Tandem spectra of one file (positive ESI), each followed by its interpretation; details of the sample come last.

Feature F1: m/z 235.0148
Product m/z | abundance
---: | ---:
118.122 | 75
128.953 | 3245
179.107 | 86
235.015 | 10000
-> The ion is C8H8N2NaO3S+. Another ion of the same compound would help confirm this. RT 163 s.

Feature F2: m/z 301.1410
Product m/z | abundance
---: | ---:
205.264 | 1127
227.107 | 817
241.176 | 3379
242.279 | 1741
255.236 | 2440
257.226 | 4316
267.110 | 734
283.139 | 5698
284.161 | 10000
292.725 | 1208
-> Best ion formula, uncertain: C16H22NaO4+. A better scan would help confirm this. Much of the strong signal is not assigned to this ion. RT 165 s.

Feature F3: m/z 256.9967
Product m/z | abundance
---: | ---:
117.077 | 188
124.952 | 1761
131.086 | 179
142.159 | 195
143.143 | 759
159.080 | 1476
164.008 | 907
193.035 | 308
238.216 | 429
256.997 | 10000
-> No annotation. RT 167 s.

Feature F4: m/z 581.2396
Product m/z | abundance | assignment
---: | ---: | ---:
128.953 | 2214 | 
253.097 | 6699 | C15H13N2O2+
295.107 | 5005 | C17H15N2O3+
297.123 | 5645 | C17H17N2O3+
402.180 | 1296 | C24H24N3O3+
463.212 | 3369 | 
508.211 | 1521 | C32H30NO5+ (loss of CH3N3O)
522.225 | 3911 | 
537.248 | 4668 | C32H33N4O4+ (loss of CO2)
581.238 | 10000 | C33H33N4O6+ (precursor)
-> Ion C33H33N4O6+, likely [M+H]+ of C33H32N4O6; structure open. RT 170 s.

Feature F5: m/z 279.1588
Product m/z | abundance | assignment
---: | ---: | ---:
109.100 | 305 | 
134.047 | 279 | 
146.934 | 439 | 
149.023 | 10000 | C8H5O3+
152.071 | 3318 | 
162.929 | 362 | 
247.014 | 3669 | 
252.927 | 705 | 
261.221 | 303 | 
262.180 | 1400 | 
-> Ion C16H23O4+, likely [M+H]+ of C16H22O4; structure open. Likely class: Benzene and substituted derivatives. A better scan would help confirm this. RT 174 s.
Candidates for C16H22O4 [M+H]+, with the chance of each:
  Diisobutyl phthalate, CC(C)COC(=O)c1ccccc1C(=O)OCC(C)C (0.15)
  Octyl hydrogen phthalate, CCCCCCCCOC(=O)c1ccccc1C(=O)O (0.06)
  Dibutyl phthalate, CCCCOC(=O)c1ccccc1C(=O)OCCCC (0.05)
  none of these (0.74)

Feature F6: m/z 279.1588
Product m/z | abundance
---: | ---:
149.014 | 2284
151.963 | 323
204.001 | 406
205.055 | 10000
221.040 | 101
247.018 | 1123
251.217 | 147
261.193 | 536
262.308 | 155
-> Best ion formula, uncertain: C16H23O4+. A better scan would help confirm this. Much of the strong signal is not assigned to this ion. RT 175 s.

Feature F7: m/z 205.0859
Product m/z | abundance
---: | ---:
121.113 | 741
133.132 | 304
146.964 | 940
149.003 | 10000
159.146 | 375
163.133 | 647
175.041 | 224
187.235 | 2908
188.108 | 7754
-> Best ion formula, uncertain: C12H13O3+. A better scan would help confirm this. Much of the strong signal is not assigned to this ion. RT 179 s.

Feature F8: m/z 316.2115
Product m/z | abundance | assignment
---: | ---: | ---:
102.091 | 423 | C5H12NO+
123.117 | 182 | C9H15+
159.065 | 236 | C7H11O4+
176.092 | 1246 | C7H14NO4+
184.170 | 116 | 
216.123 | 3882 | C10H18NO4+
256.162 | 85 | 
257.177 | 66 | 
260.149 | 166 | C12H22NO5+ (loss of C4H8)
316.211 | 10000 | C16H30NO5+ (precursor)
-> Tentatively COC(=O)CCC(=O)OCCN1C(C)(C)CC(O)CC1(C)C (C16H29NO5, [M+H]+). RT 182 s.
Candidates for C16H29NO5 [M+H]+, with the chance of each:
  COC(=O)CCC(=O)OCCN1C(C)(C)CC(O)CC1(C)C (0.64)
  C=C(CC(=O)OC)OOCCN1C(C)(C)CC(O)CC1(C)C (0.06)
  COC(=O)CCC(=O)OCCN1C(C)(C)CCC(O)C1(C)C (0.03)
  none of these (0.27)

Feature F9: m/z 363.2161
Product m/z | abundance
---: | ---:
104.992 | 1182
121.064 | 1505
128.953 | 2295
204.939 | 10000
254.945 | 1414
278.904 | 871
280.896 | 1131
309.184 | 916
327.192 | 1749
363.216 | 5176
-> The ion is C21H31O5+. A better scan would help confirm this. Much of the strong signal is not assigned to this ion. RT 185 s.

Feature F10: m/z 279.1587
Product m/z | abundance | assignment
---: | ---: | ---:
95.085 | 421 | C7H11+
149.023 | 10000 | C8H5O3+
162.929 | 692 | 
168.170 | 242 | 
170.926 | 442 | 
200.887 | 241 | 
203.996 | 260 | 
234.918 | 291 | 
252.928 | 1251 | 
262.180 | 1721 | 
-> Ion C16H23O4+, likely [M+H]+ of C16H22O4; structure open. A better scan would help confirm this. RT 187 s.
Candidates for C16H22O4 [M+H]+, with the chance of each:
  Dibutyl phthalate, CCCCOC(=O)c1ccccc1C(=O)OCCCC (0.30)
  Diisobutyl phthalate, CC(C)COC(=O)c1ccccc1C(=O)OCC(C)C (0.10)
  MEHP, CCCCC(CC)COC(=O)c1ccccc1C(=O)O (0.07)
  Octyl hydrogen phthalate, CCCCCCCCOC(=O)c1ccccc1C(=O)O (0.05)
  none of these (0.48)

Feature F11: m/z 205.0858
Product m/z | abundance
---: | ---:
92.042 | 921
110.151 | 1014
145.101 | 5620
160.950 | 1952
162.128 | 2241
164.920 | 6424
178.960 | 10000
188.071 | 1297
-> Reads as inorganic or metal-containing ion. RT 189 s.

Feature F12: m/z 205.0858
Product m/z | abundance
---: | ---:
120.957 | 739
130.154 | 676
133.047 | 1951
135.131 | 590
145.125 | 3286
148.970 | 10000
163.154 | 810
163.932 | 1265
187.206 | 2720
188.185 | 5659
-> Best ion formula, uncertain: C12H13O3+. A better scan would help confirm this. Much of the strong signal is not assigned to this ion. RT 190 s.

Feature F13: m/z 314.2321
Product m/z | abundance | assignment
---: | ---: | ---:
128.953 | 78 | 
144.102 | 223 | C7H14NO2+
153.127 | 213 | C10H17O+
202.921 | 207 | 
228.900 | 129 | 
255.159 | 2231 | C14H23O4+ (loss of C3H9N)
255.889 | 631 | 
299.104 | 151 | 
300.110 | 297 | 
314.232 | 10000 | C17H32NO4+ (precursor)
-> Best ion formula, uncertain: C17H32NO4+. A better scan would help confirm this. RT 195 s.

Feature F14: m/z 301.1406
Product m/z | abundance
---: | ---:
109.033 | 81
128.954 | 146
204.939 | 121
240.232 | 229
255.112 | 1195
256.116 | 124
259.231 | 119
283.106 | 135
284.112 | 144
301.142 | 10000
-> The ion is C16H22NaO4+. Another ion of the same compound would help confirm this. RT 198 s.

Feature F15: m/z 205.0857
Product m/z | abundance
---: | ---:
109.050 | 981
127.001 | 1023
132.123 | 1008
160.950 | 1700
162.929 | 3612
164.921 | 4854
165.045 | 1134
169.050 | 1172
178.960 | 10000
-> Reads as inorganic or metal-containing ion. RT 203 s.

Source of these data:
Organism or sample type: Homo sapiens
Instrument: LTQ Velos ETD
Method: LC-MS/MS lipidomics positive mode
Clinical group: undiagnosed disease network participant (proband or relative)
Material: blood plasma
Data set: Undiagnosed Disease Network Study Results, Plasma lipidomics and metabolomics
